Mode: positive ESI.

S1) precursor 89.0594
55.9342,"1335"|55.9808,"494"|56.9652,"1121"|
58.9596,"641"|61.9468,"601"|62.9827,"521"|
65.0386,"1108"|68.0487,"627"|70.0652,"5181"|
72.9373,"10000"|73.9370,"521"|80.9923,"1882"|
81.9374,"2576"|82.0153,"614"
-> No formula scored well. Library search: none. Elutes at 5.4 min.

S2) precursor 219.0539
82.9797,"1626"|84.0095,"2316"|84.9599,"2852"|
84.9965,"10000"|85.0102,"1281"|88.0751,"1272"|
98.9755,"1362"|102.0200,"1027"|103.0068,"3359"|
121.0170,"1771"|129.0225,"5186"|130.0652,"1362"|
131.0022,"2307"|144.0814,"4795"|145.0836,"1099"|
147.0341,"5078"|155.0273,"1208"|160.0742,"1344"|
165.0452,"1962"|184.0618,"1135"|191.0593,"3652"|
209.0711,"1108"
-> Precursor loses CO to 191.0593. Small ions: 88.0751 C4H10NO+. No formula scored well. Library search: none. Elutes at 5.5 min.

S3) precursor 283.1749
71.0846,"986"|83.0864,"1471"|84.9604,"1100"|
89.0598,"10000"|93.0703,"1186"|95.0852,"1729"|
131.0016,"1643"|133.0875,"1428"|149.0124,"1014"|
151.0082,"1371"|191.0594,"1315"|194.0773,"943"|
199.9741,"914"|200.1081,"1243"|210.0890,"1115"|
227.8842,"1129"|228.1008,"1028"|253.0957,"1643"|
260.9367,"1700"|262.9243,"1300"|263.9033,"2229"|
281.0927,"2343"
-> [M+H]+ of C12H26O7; best candidate, uncertain: Hexaethylene glycol, OCCOCCOCCOCCOCCOCCO. Some main peaks are unassigned, so the spectrum may be mixed. Elutes at 5.5 min.

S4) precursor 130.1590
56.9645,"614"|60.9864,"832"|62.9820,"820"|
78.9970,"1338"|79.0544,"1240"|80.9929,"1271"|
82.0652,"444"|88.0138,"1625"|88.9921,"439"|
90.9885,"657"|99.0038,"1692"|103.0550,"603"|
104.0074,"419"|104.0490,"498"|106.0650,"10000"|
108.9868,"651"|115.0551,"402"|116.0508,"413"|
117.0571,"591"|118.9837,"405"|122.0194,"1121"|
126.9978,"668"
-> Tentative composition C8H20N+. Some main peaks are unassigned, so the spectrum may be mixed. Elutes at 5.6 min.

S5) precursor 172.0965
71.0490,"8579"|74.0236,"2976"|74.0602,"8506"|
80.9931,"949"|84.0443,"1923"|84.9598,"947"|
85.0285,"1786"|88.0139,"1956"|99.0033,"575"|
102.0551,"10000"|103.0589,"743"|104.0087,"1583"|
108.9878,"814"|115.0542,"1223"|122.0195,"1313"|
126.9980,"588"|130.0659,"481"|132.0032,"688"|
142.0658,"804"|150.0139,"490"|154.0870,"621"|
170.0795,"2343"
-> [M+H]+ of C8H13NO3; best candidate, uncertain: C4-homoserine lactone, CCCC(=O)NC1CCOC1=O. Elutes at 5.8 min.
Ranked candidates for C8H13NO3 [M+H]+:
  C4-homoserine lactone, CCCC(=O)NC1CCOC1=O 0.51
  not listed 0.49
Peak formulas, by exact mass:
  71.0490 = C4H7O+ loss of C4H7NO2
  74.0236 = C2H4NO2+ loss of C6H10O
  74.0602 = C3H8NO+ loss of C5H6O2
  84.0443 = C4H6NO+ loss of C4H8O2
  85.0285 = C4H5O2+ loss of C4H9NO
  102.0551 = C4H8NO2+ loss of C4H6O
  154.0870 = C8H12NO2+ loss of H2O

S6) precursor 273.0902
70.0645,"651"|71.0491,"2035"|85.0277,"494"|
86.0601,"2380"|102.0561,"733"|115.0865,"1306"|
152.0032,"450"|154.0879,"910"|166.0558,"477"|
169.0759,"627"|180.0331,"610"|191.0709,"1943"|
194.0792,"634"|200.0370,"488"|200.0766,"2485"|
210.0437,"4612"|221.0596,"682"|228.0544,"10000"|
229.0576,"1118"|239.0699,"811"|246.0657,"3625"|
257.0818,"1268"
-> Small ions: 115.0865 C5H11N2O+, 102.0561 C4H8NO2+, 86.0601 C4H8NO+, 70.0645 C4H8N+. No formula scored well. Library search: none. Elutes at 6.0 min.

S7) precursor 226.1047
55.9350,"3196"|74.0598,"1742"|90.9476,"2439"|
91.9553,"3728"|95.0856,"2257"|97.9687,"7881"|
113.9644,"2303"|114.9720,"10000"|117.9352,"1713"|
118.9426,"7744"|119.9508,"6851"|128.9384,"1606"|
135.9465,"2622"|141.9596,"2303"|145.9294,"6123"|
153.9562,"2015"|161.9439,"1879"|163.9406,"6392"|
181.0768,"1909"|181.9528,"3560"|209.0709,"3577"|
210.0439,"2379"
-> Tentative composition C9H17NNaO4+. This ion alone may not settle the call. Some main peaks are unassigned, so the spectrum may be mixed. Elutes at 6.0 min.

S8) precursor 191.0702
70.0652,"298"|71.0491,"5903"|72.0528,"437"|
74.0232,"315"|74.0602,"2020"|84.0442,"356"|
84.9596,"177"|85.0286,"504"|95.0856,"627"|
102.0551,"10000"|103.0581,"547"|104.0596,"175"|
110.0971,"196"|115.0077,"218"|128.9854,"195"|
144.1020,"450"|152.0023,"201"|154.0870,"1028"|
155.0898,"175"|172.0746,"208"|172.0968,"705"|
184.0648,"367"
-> Small ions: 85.0286 C4H5O2+, 74.0602 C3H8NO+. No formula scored well. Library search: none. Elutes at 6.0 min.

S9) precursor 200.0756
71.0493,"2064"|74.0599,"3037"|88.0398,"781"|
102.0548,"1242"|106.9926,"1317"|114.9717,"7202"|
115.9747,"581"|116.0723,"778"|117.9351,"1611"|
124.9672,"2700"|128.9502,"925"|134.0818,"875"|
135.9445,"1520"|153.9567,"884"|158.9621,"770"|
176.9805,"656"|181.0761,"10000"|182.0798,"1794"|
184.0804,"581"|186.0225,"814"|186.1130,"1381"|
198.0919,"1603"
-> Small ions: 134.0818 C5H12NO3+, 102.0548 C4H8NO2+, 88.0398 C3H6NO2+, 74.0599 C3H8NO+. No formula scored well. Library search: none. Elutes at 6.0 min.

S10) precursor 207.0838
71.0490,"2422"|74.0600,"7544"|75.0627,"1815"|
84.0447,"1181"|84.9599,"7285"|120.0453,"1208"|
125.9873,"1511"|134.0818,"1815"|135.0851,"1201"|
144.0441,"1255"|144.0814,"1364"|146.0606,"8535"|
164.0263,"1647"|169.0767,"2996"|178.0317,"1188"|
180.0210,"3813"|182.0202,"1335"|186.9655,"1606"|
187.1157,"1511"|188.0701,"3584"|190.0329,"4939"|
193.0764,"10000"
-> Small ions: 144.0814 C10H10N+, 134.0818 C5H12NO3+, 84.0447 C4H6NO+, 74.0600 C3H8NO+. No formula scored well. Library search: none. Elutes at 6.1 min.

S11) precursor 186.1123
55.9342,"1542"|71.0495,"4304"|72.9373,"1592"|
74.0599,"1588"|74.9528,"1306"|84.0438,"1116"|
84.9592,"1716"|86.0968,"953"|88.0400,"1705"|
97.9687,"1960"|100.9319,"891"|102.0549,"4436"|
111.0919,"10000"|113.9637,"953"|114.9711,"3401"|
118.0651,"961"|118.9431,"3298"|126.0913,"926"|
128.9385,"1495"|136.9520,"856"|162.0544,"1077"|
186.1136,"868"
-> Likely formula C9H15NO3 ([M+H]+, ion C9H16NO3+). Some main peaks are unassigned, so the spectrum may be mixed. Elutes at 6.1 min.

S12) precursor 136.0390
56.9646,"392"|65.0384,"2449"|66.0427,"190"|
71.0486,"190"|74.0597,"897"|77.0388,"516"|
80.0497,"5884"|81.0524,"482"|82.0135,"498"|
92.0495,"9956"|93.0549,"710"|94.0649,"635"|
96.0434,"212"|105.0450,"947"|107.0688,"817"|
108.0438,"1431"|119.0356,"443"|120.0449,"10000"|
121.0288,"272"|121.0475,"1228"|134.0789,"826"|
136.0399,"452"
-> The ion is C7H6NO2+. Elutes at 6.2 min.
Peak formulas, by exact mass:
  65.0384 = C5H5+ loss of C2HNO2
  77.0388 = C6H5+ loss of CHNO2
  80.0497 = C5H6N+ loss of C2O2
  92.0495 = C6H6N+ loss of CO2
  108.0438 = C6H6NO+ loss of CO
  136.0399 = C7H6NO2+ (precursor)

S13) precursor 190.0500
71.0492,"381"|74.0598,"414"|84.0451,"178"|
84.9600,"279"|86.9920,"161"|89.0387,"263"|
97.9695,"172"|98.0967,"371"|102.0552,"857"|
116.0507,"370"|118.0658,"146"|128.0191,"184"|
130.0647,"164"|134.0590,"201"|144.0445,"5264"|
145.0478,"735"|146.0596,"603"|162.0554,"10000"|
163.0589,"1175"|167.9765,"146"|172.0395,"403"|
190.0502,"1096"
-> Likely Kynurenic acid, O=C(O)c1cc(=O)c2ccccc2[nH]1 (C10H7NO3, [M+H]+). Class: Quinolines and derivatives. Elutes at 6.2 min.
Ranked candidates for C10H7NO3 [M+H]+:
  Kynurenic acid, O=C(O)c1cc(=O)c2ccccc2[nH]1 0.76
  8-hydroxy-2-quinolinecarboxylic acid, O=C(O)c1ccc2cccc(O)c2n1 0.05
  not listed 0.19
Peak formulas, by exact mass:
  144.0445 = C9H6NO+ loss of CH2O2
  146.0596 = C9H8NO+ loss of CO2
  162.0554 = C9H8NO2+ loss of CO
  172.0395 = C10H6NO2+ loss of H2O
  190.0502 = C10H8NO3+ (precursor)

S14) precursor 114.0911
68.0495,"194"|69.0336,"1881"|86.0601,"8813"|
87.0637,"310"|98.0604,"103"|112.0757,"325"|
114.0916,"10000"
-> [M+H]+ of C6H11NO; best candidate, uncertain: 1-Ethyl-2-pyrrolidinone, CCN1CCCC1=O. Elutes at 6.4 min.
Ranked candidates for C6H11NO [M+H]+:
  1-Ethyl-2-pyrrolidinone, CCN1CCCC1=O 0.64
  not listed 0.36
Peak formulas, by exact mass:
  69.0336 = C4H5O+ loss of C2H7N
  86.0601 = C4H8NO+ loss of C2H4
  114.0916 = C6H12NO+ (precursor)

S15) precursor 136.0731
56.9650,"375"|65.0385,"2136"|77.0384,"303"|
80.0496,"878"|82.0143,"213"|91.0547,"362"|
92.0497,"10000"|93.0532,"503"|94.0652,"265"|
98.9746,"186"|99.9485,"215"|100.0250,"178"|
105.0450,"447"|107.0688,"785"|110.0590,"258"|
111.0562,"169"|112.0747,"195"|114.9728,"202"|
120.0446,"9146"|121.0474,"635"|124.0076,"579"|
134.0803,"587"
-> The ion is C6H11NNaO+. This ion alone may not settle the call. Elutes at 6.4 min.

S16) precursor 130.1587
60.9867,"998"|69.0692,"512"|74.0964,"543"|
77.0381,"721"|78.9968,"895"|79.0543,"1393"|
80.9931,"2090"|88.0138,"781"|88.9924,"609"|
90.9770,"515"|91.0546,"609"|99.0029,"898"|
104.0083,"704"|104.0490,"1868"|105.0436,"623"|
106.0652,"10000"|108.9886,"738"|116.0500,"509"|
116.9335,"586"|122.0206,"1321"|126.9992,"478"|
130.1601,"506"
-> Tentative composition C8H20N+. Some main peaks are unassigned, so the spectrum may be mixed. Elutes at 6.5 min.

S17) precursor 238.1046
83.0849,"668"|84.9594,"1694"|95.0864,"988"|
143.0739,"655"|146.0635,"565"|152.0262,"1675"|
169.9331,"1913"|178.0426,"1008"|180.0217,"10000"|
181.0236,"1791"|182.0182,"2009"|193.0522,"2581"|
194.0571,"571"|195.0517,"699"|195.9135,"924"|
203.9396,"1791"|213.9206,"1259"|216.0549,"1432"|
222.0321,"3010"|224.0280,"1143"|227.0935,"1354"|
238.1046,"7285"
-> The ion is C10H17NNaO4+. This ion alone may not settle the call. Some main peaks are unassigned, so the spectrum may be mixed. Elutes at 6.5 min.

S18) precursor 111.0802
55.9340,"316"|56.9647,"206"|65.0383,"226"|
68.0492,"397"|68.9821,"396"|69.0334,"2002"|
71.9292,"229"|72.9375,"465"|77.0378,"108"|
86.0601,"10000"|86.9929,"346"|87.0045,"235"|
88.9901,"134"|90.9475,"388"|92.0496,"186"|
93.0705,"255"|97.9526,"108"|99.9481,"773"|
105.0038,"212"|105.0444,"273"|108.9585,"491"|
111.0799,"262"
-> The ion is C7H11O+. This scan alone may not settle the call. Some main peaks are unassigned, so the spectrum may be mixed. Elutes at 6.6 min.

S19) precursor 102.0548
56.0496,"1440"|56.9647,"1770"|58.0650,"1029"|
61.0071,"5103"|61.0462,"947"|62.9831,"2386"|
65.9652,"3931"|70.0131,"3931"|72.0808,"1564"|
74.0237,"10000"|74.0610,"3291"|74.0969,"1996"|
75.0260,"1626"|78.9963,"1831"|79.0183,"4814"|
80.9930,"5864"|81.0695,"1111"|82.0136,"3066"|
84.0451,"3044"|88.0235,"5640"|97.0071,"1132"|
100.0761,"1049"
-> The ion is C4H8NO2+. May be an in-source fragment. Some main peaks are unassigned, so the spectrum may be mixed. Elutes at 6.6 min.

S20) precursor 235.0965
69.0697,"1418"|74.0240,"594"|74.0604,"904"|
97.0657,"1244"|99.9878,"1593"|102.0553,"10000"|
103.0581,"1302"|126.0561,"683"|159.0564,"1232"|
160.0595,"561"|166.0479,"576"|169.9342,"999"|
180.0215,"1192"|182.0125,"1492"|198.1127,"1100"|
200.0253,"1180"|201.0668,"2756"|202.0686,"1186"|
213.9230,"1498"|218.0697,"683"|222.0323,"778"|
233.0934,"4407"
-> Small ions: 126.0561 C6H8NO2+, 102.0553 C4H8NO2+, 97.0657 C6H9O+, 74.0604 C3H8NO+, 74.0240 C2H4NO2+, 69.0697 C5H9+. No formula scored well. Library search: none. Elutes at 6.7 min.

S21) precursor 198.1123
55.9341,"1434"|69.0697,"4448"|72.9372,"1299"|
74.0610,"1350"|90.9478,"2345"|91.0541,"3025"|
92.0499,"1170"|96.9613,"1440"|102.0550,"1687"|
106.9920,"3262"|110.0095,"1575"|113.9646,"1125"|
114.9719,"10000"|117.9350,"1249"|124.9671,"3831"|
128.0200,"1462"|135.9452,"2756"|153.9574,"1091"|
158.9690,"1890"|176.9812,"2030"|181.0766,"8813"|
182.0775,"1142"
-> Likely formula C10H15NO3 ([M+H]+, ion C10H16NO3+). Some main peaks are unassigned, so the spectrum may be mixed. Elutes at 6.7 min.

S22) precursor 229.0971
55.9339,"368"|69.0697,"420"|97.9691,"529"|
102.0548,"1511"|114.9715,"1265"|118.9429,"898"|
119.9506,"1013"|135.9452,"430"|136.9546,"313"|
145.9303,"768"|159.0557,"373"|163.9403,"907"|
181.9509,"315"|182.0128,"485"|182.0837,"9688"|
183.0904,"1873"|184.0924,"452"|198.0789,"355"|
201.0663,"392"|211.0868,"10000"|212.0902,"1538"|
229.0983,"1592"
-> Likely formula C13H12N2O2 ([M+H]+, ion C13H13N2O2+). This scan alone may not settle the call. Elutes at 6.8 min.
Ranked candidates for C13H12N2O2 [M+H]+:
  1-(9H-pyrido[3,4-b]indol-1-yl)ethane-1,2-diol, OCC(O)c1nccc2c1[nH]c1ccccc12 0.44
  [1-(hydroxymethyl)-9H-pyrido[3,4-b]indol-3-yl]methanol, OCc1cc2c([nH]c3ccccc32)c(CO)n1 0.06
  [6-(hydroxymethyl)-1H-benzo[f]benzimidazol-7-yl]methanol, OCc1cc2cc3nc[nH]c3cc2cc1CO 0.05
  not listed 0.45
Peak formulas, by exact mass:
  69.0697 = C5H9+ loss of C8H4N2O2
  102.0548 = C4H8NO2+ loss of C9H5N
  182.0837 = C12H10N2+•
  211.0868 = C13H11N2O+ loss of H2O
  229.0983 = C13H13N2O2+ (precursor)

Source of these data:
Organism: Pseudomonas aurantiaca
Instrument: maXis
Preparation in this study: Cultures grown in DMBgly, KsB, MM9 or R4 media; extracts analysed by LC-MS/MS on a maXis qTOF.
Sample metadata: strain: PB-St2
Project: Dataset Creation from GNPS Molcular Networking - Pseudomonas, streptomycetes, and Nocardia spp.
